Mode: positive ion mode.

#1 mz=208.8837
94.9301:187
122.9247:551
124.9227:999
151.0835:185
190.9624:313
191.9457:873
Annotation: Reads as inorganic or metal-containing ion. (p = 0.80). Elutes at 0.2 min.

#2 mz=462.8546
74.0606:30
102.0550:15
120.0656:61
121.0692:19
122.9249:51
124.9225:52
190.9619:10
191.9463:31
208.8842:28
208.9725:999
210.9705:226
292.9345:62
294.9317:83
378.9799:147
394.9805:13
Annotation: Reads as inorganic or metal-containing ion. (p = 0.80). Elutes at 0.2 min.

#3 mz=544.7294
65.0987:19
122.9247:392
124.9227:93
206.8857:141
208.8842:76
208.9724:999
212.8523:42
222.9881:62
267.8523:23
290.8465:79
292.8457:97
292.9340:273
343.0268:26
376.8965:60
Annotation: Reads as inorganic or metal-containing ion. (p = 0.80). Elutes at 0.2 min.

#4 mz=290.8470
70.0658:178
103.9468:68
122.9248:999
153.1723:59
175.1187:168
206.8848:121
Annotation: Reads as inorganic or metal-containing ion. (p = 0.80). Elutes at 0.2 min.

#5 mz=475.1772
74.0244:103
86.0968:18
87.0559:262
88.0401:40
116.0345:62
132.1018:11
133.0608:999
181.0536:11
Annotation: Small ions: 116.0345 C4H6NO3+, 87.0559 C3H7N2O+, 74.0244 C2H4NO2+. Tentative formulas, best first: C16H31N2O14+ 0.37. Elutes at 0.3 min.

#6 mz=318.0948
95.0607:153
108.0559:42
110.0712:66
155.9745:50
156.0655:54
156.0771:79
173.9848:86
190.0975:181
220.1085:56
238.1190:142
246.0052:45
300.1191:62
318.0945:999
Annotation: Ion formula C11H21KNO7+; adduct and structure open. This ion alone may not settle the call. Elutes at 0.3 min.

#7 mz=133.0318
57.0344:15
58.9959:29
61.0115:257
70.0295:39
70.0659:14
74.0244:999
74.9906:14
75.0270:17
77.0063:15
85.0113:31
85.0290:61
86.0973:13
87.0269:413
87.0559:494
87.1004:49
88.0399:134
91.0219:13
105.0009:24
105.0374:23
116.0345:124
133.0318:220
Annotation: Ion formula C5H9O2S+; adduct and structure open. A better scan would help confirm this. Some main peaks are unassigned, so the spectrum may be mixed. Elutes at 0.3 min.

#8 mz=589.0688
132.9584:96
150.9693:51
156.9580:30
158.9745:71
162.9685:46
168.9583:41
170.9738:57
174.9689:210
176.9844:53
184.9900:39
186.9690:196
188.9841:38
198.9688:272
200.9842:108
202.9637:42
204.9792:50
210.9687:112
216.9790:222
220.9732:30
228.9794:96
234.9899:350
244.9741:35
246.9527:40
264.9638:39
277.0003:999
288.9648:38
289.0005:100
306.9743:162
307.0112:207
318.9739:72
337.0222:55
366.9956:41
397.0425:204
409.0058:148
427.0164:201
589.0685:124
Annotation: Losses from the precursor: C6H10O5 to 427.0164, C6H12O6 to 409.0058. Elutes at 0.3 min.

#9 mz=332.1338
61.0291:14
69.0342:35
73.0291:14
85.0290:74 "C4H5O2+"
87.0447:13
91.9630:21
97.0287:27
106.0655:45 "C7H8N+"
108.0812:999 "C7H10N+"
123.0680:26
124.0757:74 "C7H10NO+"
134.0600:67 "C8H8NO+"
136.0757:165 "C8H10NO+"
152.0706:759 "C8H10NO2+"
154.0856:17
170.0810:87 "C8H12NO3+"
314.1233:365 "C14H20NO7+ loss of H2O"
332.1338:772 "precursor"
Annotation: Tentatively Pyridoxine + O-Hex, Cc1ncc(COC2OC(CO)C(O)C(O)C2O)c(CO)c1O or a related isomer (C14H21NO8, [M+H]+). Class: Pyridines and derivatives. (p = 0.68). Elutes at 0.3 min.
Chance of each structure for C14H21NO8 [M+H]+: Pyridoxine + O-Hex, Cc1ncc(COC2OC(CO)C(O)C(O)C2O)c(CO)c1O: 0.24; Cc1ncc(COCC2OC(O)C(O)C(O)C2O)c(CO)c1O: 0.06; Cc1ncc(COC2(CO)OC(CO)C(O)C2O)c(CO)c1O: 0.04; none of these: 0.66

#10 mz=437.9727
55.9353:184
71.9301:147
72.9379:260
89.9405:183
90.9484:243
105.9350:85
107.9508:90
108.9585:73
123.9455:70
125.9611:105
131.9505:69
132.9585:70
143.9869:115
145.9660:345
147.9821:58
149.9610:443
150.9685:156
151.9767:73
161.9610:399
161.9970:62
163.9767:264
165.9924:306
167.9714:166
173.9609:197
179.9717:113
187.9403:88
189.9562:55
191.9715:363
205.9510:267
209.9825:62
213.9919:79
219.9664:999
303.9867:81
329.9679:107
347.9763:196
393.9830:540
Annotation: Reads as inorganic or metal-containing ion. (p = 0.80). Elutes at 0.3 min.

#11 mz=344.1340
57.0343:19
69.0343:54 "C4H5O+"
85.0290:69 "C4H5O2+"
87.0319:42
96.0447:17
97.0288:109 "C5H5O2+"
107.0494:120 "C7H7O+"
112.0397:44 "C5H6NO2+"
119.0493:97 "C8H7O+"
121.0648:21
123.0443:158 "C7H7O2+"
127.0390:71 "C6H7O3+"
136.0758:255 "C8H10NO+"
138.0552:37
143.0580:38
144.0656:70 "C6H10NO3+"
147.0444:106 "C9H7O2+"
148.0757:310 "C9H10NO+"
160.0765:34
161.0688:51
162.0754:21
165.0546:238 "C9H9O3+"
182.0815:161 "C9H12NO3+"
184.0596:24
194.0811:83 "C10H12NO3+"
214.0864:23
260.0916:71 "C14H14NO4+ loss of CH8O4"
262.0735:17
262.1061:26
262.1545:20
280.1180:339 "C14H18NO5+ loss of CH2O2 + H2O"
298.1270:40
308.0836:11
308.1127:404 "C15H18NO6+ loss of 2 H2O"
326.1231:999 "C15H20NO7+ loss of H2O"
344.1320:88 "precursor"
Annotation: Likely N-Fructosyl tyrosine, O=C(O)C(Cc1ccc(O)cc1)NCC1(O)OC(CO)C(O)C1O or a close isomer (C15H21NO8, [M+H]+). Class: Carboxylic acids and derivatives. (p = 0.84). Elutes at 0.3 min.
Chance of each structure for C15H21NO8 [M+H]+: N-(1-deoxy-fructopyranos-1-yl)-tyrosine betaine, O=C(O)C(Cc1ccc(O)cc1)NCC1(O)OCC(O)C(O)C1O: 0.18; N-Fructosyl tyrosine, O=C(O)C(Cc1ccc(O)cc1)NCC1(O)OC(CO)C(O)C1O: 0.17; O=C(O)C(Cc1ccc(O)cc1)NCC(=O)C(O)C(O)C(O)CO: 0.03; none of these: 0.62

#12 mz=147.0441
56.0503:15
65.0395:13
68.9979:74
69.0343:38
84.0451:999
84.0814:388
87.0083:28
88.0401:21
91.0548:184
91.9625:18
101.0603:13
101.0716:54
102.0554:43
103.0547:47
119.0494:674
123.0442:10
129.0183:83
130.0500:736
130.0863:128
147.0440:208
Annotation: Losses from the precursor: CO to 119.0494. Small ions: 91.0548 C7H7+, 84.0814 C5H10N+, 84.0451 C4H6NO+. Often a marker: 91.0548 (benzyl or tropylium), 84.0814 (lysine or pipecolate immonium), 84.0451 (glutamate or glutamine fragment); isomers are possible. Elutes at 0.3 min.

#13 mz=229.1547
58.0659:23 "C3H8N+"
60.0816:42 "C3H10N+ protonated trimethylamine"
68.0504:6
68.9259:6
70.0659:136 "C4H8N+ pyrrolinium (proline/pyrrolidine immonium)"
96.0806:5
114.0551:18 "C5H8NO2+"
124.0759:24 "C7H10NO+"
126.0910:8
142.0863:208 "C7H12NO2+ loss of C4H9NO"
148.8244:6
156.9193:6
168.0083:5
170.0809:17 "C8H12NO3+ loss of C3H9N"
224.8657:6
229.1546:999 "precursor"
Annotation: [M]+ of C11H21N2O3, probably Tmap, CC(C(=O)N1CCCC1C(=O)[O-])[N+](C)(C)C. Class: Carboxylic acids and derivatives. (p = 0.70). Elutes at 0.4 min.
Chance of each structure for C11H20N2O3 [M]+: Tmap, CC(C(=O)N1CCCC1C(=O)[O-])[N+](C)(C)C: 0.70; none of these: 0.30

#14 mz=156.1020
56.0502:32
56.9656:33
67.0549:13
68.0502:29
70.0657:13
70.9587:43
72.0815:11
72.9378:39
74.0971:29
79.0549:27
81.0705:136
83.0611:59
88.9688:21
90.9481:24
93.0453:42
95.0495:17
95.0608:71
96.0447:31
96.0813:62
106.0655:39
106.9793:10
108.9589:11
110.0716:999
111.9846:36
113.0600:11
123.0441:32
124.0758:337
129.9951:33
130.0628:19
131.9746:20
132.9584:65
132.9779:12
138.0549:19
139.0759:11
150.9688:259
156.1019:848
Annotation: Ion formula C8H14NO2+; adduct and structure open. A better scan would help confirm this. Elutes at 0.4 min.

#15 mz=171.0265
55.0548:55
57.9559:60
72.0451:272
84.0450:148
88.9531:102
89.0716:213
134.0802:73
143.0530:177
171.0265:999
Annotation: No confident match or formula. Elutes at 0.4 min.

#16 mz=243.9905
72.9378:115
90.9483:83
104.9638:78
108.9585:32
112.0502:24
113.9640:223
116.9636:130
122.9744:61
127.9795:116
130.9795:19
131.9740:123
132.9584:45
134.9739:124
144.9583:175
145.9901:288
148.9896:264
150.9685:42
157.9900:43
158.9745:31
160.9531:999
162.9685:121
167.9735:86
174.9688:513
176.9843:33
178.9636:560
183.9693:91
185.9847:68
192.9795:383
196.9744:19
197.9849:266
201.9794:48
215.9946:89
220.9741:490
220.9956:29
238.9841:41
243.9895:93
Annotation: Reads as inorganic or metal-containing ion. (p = 0.80). Elutes at 0.4 min.

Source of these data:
Species: Solanum tuberosum
MS platform: Orbitrap
Study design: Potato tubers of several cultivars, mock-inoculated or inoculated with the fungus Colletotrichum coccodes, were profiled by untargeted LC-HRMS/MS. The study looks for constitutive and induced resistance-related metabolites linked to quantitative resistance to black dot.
Material: tuber skin (periderm)
Extract: methanol with 1% acetic acid
